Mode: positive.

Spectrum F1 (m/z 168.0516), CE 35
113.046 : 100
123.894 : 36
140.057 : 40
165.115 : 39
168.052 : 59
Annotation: C5H6N5O2+; most likely C5H5N5O2 as [M+H]+. No structure assigned. Eluted at 4.0 min.
Possible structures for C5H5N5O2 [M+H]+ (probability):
  Nc1c(=O)ncn2c(=O)[nH][nH]c12, p=0.28
  8-Hydroxy-guanine, Nc1nc(=O)c2[nH]c(=O)[nH]c2[nH]1, p=0.06
  3-hydroxy-6-imino-7,9-dihydropurin-8-one, N=c1ncn(O)c2[nH]c(=O)[nH]c12, p=0.04
  something else, p=0.62

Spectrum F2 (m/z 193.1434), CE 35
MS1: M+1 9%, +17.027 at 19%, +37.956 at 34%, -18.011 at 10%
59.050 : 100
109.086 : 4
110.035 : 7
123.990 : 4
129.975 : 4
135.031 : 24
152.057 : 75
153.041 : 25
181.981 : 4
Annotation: C9H21O4+; most likely C9H20O4 as [M+H]+. No structure assigned. Much of the strong signal is not assigned to this ion. Eluted at 3.9 min.

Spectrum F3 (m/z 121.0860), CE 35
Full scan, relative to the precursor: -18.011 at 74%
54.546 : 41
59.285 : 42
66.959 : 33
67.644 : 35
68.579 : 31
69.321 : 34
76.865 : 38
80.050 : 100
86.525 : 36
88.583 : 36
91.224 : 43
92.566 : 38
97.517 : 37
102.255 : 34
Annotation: Ion formula probably C5H13O3+. This scan alone may not settle the call. Much of the strong signal is not assigned to this ion. Eluted at 4.1 min.

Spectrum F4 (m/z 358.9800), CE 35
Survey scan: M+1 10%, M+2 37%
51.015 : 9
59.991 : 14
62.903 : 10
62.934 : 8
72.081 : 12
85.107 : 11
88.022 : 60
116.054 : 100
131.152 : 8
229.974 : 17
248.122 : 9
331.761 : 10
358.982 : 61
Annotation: Likely aluminium adduct ion: AlC15H8O7S+. Eluted at 4.0 min.

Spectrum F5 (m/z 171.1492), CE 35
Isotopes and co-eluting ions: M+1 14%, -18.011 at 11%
55.055 : 20 = C4H7+
72.045 : 100 = C3H6NO+
83.086 : 13 = C6H11+
86.902 : 14
89.071 : 41 = C3H9N2O+
96.922 : 13
101.890 : 13
112.896 : 33
155.043 : 14
171.150 : 45 = C9H19N2O+ (precursor)
Annotation: Tentatively 3-Cyclohexyl-1,1-dimethylurea, CN(C)C(=O)NC1CCCCC1 (C9H18N2O, [M+H]+). Eluted at 4.1 min.
Possible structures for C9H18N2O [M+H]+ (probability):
  3-Cyclohexyl-1,1-dimethylurea, CN(C)C(=O)NC1CCCCC1, p=0.58
  N,N,4,4,6-pentamethyl-5,6-dihydro-1,3-oxazin-2-amine, CC1CC(C)(C)N=C(N(C)C)O1, p=0.05
  something else, p=0.37

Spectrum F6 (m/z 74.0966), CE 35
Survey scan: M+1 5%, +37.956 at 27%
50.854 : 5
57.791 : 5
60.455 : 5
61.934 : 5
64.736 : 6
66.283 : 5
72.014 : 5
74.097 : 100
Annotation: Ion formula probably C4H12N+. This scan alone may not settle the call. Eluted at 4.0 min.

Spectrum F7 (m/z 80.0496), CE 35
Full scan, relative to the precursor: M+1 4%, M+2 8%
53.039 : 9 = C4H5+
55.358 : 1
56.596 : 1
62.614 : 1
70.724 : 1
80.050 : 100 = C5H6N+ (precursor)
Annotation: Ion formula C5H6N+; adduct and structure open. This scan alone may not settle the call. Eluted at 4.0 min.

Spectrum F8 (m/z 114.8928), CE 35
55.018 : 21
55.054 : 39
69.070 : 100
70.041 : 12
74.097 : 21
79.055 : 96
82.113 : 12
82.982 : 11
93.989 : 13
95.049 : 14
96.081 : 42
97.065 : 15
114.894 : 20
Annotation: No confident match or formula. The spectrum may be mixed. Eluted at 4.0 min.

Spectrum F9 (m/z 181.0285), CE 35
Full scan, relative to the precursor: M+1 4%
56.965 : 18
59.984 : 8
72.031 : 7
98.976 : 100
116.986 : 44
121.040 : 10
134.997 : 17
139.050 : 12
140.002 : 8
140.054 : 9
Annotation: Likely inorganic or metal-containing ion. Eluted at 4.1 min.

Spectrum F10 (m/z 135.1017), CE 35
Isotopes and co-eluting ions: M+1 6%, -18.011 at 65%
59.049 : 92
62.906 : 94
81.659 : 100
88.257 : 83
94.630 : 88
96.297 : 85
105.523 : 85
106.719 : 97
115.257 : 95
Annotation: Ion formula C6H15O3+; adduct and structure open. This scan alone may not settle the call. Much of the strong signal is not assigned to this ion. Eluted at 4.1 min.

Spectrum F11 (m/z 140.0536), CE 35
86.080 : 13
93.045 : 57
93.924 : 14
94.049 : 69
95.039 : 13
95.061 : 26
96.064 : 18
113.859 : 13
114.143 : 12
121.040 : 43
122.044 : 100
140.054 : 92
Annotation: Ion formula C6H7N2O2+; adduct and structure open. What was isolated is the M+1 isotope of that ion. The spectrum may be mixed. Eluted at 4.1 min.

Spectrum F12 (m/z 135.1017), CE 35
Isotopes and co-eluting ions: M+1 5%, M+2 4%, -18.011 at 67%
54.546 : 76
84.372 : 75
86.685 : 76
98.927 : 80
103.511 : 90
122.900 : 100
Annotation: Ion formula C6H15O3+; adduct and structure open. This scan alone may not settle the call. Much of the strong signal is not assigned to this ion. Eluted at 3.9 min.

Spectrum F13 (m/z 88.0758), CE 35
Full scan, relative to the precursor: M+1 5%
50.056 : 13
60.045 : 100 = C2H6NO+
62.898 : 13
65.962 : 11
88.076 : 43 = C4H10NO+ (precursor)
Annotation: C4H10NO+; most likely C4H9NO as [M+H]+. No structure assigned. Eluted at 4.1 min.
Possible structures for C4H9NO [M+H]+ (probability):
  N-ethylacetamide, CCNC(C)=O, p=0.30
  Butyramide, CCCC(N)=O, p=0.06
  something else, p=0.64

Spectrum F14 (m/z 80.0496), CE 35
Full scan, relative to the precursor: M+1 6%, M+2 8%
53.039 : 8 = C4H5+
55.159 : 1
59.956 : 1
66.622 : 1
68.407 : 1
70.302 : 1
80.050 : 100 = C5H6N+ (precursor)
Annotation: Ion formula C5H6N+; adduct and structure open. This scan alone may not settle the call. Eluted at 4.1 min.

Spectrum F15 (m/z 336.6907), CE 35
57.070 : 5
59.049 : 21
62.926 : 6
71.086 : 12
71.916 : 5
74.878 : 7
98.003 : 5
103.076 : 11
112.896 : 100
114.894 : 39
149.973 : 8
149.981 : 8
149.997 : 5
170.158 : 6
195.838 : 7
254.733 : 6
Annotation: Likely inorganic or metal-containing ion. Eluted at 4.0 min.

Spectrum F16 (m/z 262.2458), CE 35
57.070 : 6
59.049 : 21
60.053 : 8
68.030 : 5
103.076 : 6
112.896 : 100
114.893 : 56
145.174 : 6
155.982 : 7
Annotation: Ion formula C15H33O3+; adduct and structure open. What was isolated is the M+1 isotope of that ion. The spectrum may be mixed. Eluted at 4.1 min.

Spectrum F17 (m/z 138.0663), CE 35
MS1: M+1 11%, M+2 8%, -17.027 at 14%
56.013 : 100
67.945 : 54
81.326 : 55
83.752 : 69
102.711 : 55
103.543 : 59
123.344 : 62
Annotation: Ion formula C6H8N3O+; adduct and structure open. This scan alone may not settle the call. Much of the strong signal is not assigned to this ion. Eluted at 4.1 min.

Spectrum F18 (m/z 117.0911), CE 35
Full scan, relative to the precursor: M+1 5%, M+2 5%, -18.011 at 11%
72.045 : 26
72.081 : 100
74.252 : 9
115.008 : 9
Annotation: C6H13O2+; most likely C6H12O2 as [M+H]+. No structure assigned. Much of the strong signal is not assigned to this ion. Eluted at 4.1 min.

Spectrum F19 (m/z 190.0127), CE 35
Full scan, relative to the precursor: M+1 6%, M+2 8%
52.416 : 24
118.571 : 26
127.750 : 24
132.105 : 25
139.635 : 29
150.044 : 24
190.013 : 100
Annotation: Ion formula C5H5KN5O+; adduct and structure open. This ion alone may not settle the call. Much of the strong signal is not assigned to this ion. Eluted at 3.9 min.

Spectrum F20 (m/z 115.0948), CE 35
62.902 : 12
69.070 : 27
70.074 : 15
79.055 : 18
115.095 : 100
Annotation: Ion formula C6H12NO+; adduct and structure open. What was isolated is the M+1 isotope of that ion. The spectrum may be mixed. Eluted at 4.1 min.

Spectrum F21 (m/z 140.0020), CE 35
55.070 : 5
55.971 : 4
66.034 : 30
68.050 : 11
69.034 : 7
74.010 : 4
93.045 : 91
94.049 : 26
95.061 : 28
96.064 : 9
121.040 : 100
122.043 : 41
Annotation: No confident match or formula. The spectrum may be mixed. Eluted at 4.1 min.

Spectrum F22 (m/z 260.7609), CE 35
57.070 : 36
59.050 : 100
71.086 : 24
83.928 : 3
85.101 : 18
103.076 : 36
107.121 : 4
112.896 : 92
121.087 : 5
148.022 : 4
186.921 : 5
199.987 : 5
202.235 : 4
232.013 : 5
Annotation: Unassigned. The spectrum may be mixed. Eluted at 4.1 min.

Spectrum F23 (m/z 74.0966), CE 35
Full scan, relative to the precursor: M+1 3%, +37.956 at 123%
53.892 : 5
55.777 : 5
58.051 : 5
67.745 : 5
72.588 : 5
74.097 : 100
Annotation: Ion formula probably C4H12N+. This scan alone may not settle the call. Eluted at 4.1 min.

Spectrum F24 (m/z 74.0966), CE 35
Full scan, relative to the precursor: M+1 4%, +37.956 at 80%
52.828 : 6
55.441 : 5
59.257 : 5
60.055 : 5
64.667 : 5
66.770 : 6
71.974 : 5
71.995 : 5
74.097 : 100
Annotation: Ion formula probably C4H12N+. Eluted at 4.1 min.

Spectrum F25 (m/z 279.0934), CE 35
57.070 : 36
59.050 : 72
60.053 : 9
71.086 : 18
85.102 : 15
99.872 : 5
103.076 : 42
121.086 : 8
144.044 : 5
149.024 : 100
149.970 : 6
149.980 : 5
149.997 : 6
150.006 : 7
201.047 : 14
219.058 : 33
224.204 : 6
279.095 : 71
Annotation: Ion formula probably C18H16OP+. The spectrum may be mixed. Eluted at 4.0 min.

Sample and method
Sample origin: Vibrio cholerae
Mass spectrometer: Thermo Fusion Orbitrap
Study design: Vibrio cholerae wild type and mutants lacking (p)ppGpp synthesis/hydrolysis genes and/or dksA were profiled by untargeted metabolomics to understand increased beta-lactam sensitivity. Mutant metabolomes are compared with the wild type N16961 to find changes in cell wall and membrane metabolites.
Sample metadata: material: bacterial cells; strain: N16961 background; method: hilic pos; sample source: Bacterial origin; factor: mutanat
Data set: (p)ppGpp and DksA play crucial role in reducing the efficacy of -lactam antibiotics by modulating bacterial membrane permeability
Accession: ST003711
